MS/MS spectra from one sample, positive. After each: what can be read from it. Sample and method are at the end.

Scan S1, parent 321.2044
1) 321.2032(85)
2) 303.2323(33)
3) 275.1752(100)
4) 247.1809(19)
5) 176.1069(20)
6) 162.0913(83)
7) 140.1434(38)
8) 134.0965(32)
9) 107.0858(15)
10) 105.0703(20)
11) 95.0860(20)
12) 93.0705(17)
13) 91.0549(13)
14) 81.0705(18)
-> Small ions: 140.1434 C9H18N+, 134.0965 C9H12N+, 107.0858 C8H11+, 105.0703 C8H9+, 95.0860 C7H11+, 93.0705 C7H9+, 91.0549 C7H7+, 81.0705 C6H9+. Retention time: 11.3 min.

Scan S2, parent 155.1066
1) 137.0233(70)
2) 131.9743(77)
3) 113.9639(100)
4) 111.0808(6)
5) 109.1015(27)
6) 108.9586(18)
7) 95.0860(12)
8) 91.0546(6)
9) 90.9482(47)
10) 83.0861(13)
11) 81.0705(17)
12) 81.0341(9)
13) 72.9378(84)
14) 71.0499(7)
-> C9H15O2+; most likely C9H14O2 as [M+H]+. No structure assigned. Much of the strong signal is not assigned to this ion. Retention time: 11.3 min.

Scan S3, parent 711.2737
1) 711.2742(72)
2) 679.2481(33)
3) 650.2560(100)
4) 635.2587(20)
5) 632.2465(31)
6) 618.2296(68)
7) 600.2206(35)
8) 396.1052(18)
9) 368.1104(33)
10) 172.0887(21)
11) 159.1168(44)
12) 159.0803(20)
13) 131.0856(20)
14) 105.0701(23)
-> Losses from the precursor: CH4O to 679.2481. Small ions: 159.1168 C12H15+, 159.0803 C11H11O+, 131.0856 C10H11+, 105.0701 C8H9+. Retention time: 11.3 min.

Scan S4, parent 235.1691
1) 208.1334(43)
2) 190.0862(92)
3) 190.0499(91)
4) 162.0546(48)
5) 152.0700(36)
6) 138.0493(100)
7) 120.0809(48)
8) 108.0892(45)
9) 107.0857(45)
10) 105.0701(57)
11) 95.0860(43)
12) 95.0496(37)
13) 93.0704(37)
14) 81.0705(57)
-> Small ions: 107.0857 C8H11+, 105.0701 C8H9+, 95.0860 C7H11+, 95.0496 C6H7O+, 93.0704 C7H9+, 81.0705 C6H9+. Retention time: 11.3 min.

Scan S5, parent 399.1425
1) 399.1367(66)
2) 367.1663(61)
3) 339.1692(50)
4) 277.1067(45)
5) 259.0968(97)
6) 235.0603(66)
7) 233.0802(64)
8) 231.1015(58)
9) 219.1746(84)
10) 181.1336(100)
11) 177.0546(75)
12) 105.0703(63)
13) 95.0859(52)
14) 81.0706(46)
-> Small ions: 105.0703 C8H9+, 95.0859 C7H11+. Retention time: 11.4 min.

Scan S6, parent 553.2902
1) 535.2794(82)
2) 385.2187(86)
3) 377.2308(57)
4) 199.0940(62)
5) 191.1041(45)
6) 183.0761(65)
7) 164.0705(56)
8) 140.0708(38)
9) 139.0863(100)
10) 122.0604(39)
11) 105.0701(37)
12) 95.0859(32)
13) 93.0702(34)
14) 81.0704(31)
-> Best ion formula, uncertain: C31H41N2O7+. Retention time: 11.4 min.
Fragment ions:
  81.0704 C6H9+
  93.0702 C7H9+
  95.0859 C7H11+
  105.0701 C8H9+
  122.0604 C7H8NO+
  139.0863 C7H11N2O+
  140.0708 C7H10NO2+
  164.0705 C9H10NO2+
  183.0761 C8H11N2O3+
  535.2794 C31H39N2O6+ (H2O lost)

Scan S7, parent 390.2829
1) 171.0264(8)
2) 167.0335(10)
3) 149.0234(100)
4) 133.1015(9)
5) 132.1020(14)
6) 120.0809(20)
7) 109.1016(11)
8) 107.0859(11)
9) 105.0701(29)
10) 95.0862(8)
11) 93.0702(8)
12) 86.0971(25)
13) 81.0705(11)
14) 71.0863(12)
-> Small ions: 133.1015 C10H13+, 132.1020 C6H14NO2+, 120.0809 C8H10N+, 109.1016 C8H13+, 107.0859 C8H11+, 105.0701 C8H9+, 95.0862 C7H11+, 93.0702 C7H9+, 86.0971 C5H12N+, 81.0705 C6H9+. Retention time: 11.5 min.

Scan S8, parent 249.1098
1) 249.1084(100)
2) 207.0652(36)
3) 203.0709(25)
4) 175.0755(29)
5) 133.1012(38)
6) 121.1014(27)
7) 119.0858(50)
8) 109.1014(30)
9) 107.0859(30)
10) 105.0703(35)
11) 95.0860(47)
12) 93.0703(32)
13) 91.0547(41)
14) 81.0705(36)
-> Small ions: 133.1012 C10H13+, 121.1014 C9H13+, 119.0858 C9H11+, 109.1014 C8H13+, 107.0859 C8H11+, 105.0703 C8H9+, 95.0860 C7H11+, 93.0703 C7H9+, 91.0547 C7H7+, 81.0705 C6H9+. Retention time: 11.3 min.

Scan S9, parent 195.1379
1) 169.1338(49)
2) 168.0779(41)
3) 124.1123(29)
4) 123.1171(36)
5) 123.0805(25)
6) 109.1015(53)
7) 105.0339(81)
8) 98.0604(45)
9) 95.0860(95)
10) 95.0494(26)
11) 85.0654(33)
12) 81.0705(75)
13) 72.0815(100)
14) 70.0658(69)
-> Small ions: 124.1123 C8H14N+, 123.1171 C9H15+, 123.0805 C8H11O+, 109.1015 C8H13+, 95.0860 C7H11+, 95.0494 C6H7O+, 85.0654 C5H9O+, 81.0705 C6H9+. Retention time: 11.5 min.

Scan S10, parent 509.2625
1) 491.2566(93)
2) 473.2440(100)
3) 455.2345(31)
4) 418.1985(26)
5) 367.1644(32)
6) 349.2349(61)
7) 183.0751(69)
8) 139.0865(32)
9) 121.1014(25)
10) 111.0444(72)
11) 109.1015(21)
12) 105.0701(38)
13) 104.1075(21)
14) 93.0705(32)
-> Small ions: 139.0865 C7H11N2O+, 121.1014 C9H13+, 111.0444 C6H7O2+, 109.1015 C8H13+, 105.0701 C8H9+, 104.1075 C5H14NO+, 93.0705 C7H9+. Retention time: 11.4 min.

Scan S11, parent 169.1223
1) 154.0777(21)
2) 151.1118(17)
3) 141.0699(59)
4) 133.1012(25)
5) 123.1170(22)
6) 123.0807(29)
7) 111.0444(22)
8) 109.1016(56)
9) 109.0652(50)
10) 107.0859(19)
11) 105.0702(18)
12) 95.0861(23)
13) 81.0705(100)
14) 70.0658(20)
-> Losses from the precursor: 2 H2O to 133.1012, CH2O2 to 123.1170, C2H6O to 123.0807, C2H4O2 to 109.1016. Small ions: 151.1118 C10H15O+, 123.1170 C9H15+, 123.0807 C8H11O+, 111.0444 C6H7O2+, 109.1016 C8H13+, 109.0652 C7H9O+, 107.0859 C8H11+, 95.0861 C7H11+, 81.0705 C6H9+. Retention time: 11.4 min.

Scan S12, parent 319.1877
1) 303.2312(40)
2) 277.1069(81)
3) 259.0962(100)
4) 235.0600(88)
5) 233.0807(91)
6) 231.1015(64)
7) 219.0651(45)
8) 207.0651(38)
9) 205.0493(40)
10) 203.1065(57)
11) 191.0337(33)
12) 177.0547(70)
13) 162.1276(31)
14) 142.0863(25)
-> Small ions: 162.1276 C11H16N+, 142.0863 C7H12NO2+. Retention time: 11.4 min.

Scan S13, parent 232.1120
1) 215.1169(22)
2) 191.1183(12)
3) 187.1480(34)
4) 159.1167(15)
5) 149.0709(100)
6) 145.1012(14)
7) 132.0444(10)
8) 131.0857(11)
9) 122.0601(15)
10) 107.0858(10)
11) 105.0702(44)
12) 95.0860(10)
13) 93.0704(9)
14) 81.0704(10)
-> Small ions: 107.0858 C8H11+, 95.0860 C7H11+, 93.0704 C7H9+, 81.0704 C6H9+. Retention time: 11.4 min.

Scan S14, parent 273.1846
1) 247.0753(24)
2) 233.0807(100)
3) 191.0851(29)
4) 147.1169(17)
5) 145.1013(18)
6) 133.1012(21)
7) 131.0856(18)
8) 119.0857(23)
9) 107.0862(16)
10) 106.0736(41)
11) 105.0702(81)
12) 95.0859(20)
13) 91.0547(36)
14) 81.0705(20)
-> Ion formula C18H25O2+; adduct and structure open. Retention time: 11.4 min.
Fragment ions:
  81.0705 C6H9+ (C12H16O2 lost)
  91.0547 C7H7+ (C11H18O2 lost)
  95.0859 C7H11+ (C11H14O2 lost)
  105.0702 C8H9+ (C10H16O2 lost)
  107.0862 C8H11+ (C10H14O2 lost)
  119.0857 C9H11+ (C9H14O2 lost)
  131.0856 C10H11+ (C8H14O2 lost)
  133.1012 C10H13+ (C8H12O2 lost)
  145.1013 C11H13+ (C7H12O2 lost)
  147.1169 C11H15+ (C7H10O2 lost)

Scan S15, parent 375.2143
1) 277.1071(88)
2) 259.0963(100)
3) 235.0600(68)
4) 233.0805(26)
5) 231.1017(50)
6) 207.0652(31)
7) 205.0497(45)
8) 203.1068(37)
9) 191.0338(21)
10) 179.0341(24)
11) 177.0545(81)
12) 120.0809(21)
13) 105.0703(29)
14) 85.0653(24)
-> Probably not a sample metabolite as such: calcium adduct ion, CaC14H36N2O5Na+. Retention time: 11.3 min.

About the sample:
MS platform: Q Exactive
Sample metadata: run type: medium control; medium: modified YMS agar; extract: ethyl acetate
Data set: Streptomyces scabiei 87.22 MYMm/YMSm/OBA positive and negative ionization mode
Tags: plant pathogen Streptomyces scabiei
MassIVE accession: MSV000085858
